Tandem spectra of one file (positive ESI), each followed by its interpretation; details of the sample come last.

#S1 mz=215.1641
127.112 (100, C8H15O+ (loss of C4H8O2)), 190.024 (27)
ID: Composition C12H23O3+; not identified further. This scan alone may not settle the call. The spectrum may be mixed. Elutes at 999 s. Collision energy 40.
Chance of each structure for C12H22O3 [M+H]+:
  CCCCCCCC(=O)OCC=CCO (in silico), p=0.12
  ethyl 3-oxodecanoate, CCCCCCCC(=O)CC(=O)OCC, p=0.03
  other, p=0.85

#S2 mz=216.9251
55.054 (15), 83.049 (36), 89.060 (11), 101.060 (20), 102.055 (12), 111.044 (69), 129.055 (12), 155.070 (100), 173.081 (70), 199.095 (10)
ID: No confident match or formula. The spectrum may be mixed. Elutes at 998 s. Collision energy 40.

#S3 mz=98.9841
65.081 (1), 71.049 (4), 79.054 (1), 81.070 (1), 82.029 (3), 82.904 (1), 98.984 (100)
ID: Tentative composition C2H4KO2+. May be an in-source fragment. Elutes at 999 s. Collision energy 40.

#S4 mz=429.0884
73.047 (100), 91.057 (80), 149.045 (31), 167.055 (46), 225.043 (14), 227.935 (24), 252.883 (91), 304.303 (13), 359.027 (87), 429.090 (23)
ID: Likely siloxane background ion. The spectrum may be mixed. Elutes at 1000 s. Collision energy 40.

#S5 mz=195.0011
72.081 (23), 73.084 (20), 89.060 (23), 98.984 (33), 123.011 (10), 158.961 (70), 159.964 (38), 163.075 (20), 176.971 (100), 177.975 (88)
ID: Composition CH10NO6P2+; not identified further. The selected precursor is its M+1 isotope peak. The spectrum may be mixed. Elutes at 1000 s. Collision energy 40.

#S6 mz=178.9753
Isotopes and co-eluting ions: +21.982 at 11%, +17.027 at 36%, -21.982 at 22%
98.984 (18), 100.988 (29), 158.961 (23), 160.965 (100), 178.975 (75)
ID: Likely inorganic or metal-containing ion. Elutes at 998 s. Collision energy 40.

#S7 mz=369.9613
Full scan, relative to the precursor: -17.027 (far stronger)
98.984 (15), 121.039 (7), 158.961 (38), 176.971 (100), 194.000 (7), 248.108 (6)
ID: Likely inorganic or metal-containing ion. Elutes at 998 s. Collision energy 40.

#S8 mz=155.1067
67.054 (48, C5H7+ (loss of C4H8O2)), 81.070 (37, C6H9+ (loss of C3H6O2)), 83.049 (60, C5H7O+ (loss of C4H8O)), 95.085 (54, C7H11+ (loss of C2H4O2)), 98.984 (33), 109.101 (100, C8H13+ (loss of CH2O2)), 111.044 (52, C6H7O2+ (loss of C3H8)), 113.060 (57, C6H9O2+ (loss of C3H6)), 114.092 (76), 155.107 (40, C9H15O2+ (precursor))
ID: Likely formula C9H14O2 ([M+H]+, ion C9H15O2+). The spectrum may be mixed. Elutes at 1000 s. Collision energy 40.

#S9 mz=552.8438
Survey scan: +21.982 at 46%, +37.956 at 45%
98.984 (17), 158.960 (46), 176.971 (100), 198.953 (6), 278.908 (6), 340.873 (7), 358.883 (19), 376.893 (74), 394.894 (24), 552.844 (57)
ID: Likely inorganic or metal-containing ion. Elutes at 999 s. Collision energy 40.

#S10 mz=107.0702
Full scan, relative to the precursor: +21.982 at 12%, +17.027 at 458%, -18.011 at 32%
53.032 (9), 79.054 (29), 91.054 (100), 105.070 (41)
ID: Likely formula C4H10O3 ([M+H]+, ion C4H11O3+). Elutes at 998 s. Collision energy 40.

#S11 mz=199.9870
158.961 (100, CH5O5P2+ (loss of C2H3N)), 176.971 (20)
ID: Tentative composition C3H8NO5P2+. Elutes at 998 s. Collision energy 40.

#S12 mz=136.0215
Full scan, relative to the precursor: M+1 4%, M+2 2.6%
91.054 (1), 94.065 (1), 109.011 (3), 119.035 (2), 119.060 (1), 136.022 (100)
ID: Composition C7H6NS+; not identified further. Elutes at 998 s. Collision energy 40.

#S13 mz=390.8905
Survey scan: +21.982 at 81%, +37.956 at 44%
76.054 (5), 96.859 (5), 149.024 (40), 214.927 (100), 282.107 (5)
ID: Likely inorganic or metal-containing ion. This scan alone may not settle the call. Elutes at 998 s. Collision energy 40.

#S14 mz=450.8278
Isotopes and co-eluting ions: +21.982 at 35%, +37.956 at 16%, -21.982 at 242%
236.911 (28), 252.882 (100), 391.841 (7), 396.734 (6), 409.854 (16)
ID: Likely inorganic or metal-containing ion. Elutes at 1000 s. Collision energy 40.

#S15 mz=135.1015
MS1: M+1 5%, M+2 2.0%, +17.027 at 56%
59.050 (33, C3H7O+ (loss of C3H8O2)), 73.065 (100, C4H9O+ (loss of C2H6O2)), 79.054 (17), 89.060 (26, C4H9O2+ (loss of C2H6O)), 96.017 (16), 107.049 (54)
ID: Tentatively 2-(2-Ethoxyethoxy)ethanol, CCOCCOCCO or a related isomer (C6H14O3, [M+H]+). Likely class: Organooxygen compounds. Elutes at 999 s. Collision energy 40.
Chance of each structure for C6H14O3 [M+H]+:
  2-(2-Ethoxyethoxy)ethanol, CCOCCOCCO, p=0.45
  other, p=0.55

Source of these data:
Acquired on: Thermo Q Exactive HF-X Orbitrap
Study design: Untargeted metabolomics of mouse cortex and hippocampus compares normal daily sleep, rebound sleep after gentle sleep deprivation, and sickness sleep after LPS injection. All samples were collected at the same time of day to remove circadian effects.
Run details: method: data-dependent MS/MS, positive mode; run type: pooled QC; material: Brain; chromatography: HILIC; SeQuant ZIC- pHILIC (150 x 2.1mm,5um)
Data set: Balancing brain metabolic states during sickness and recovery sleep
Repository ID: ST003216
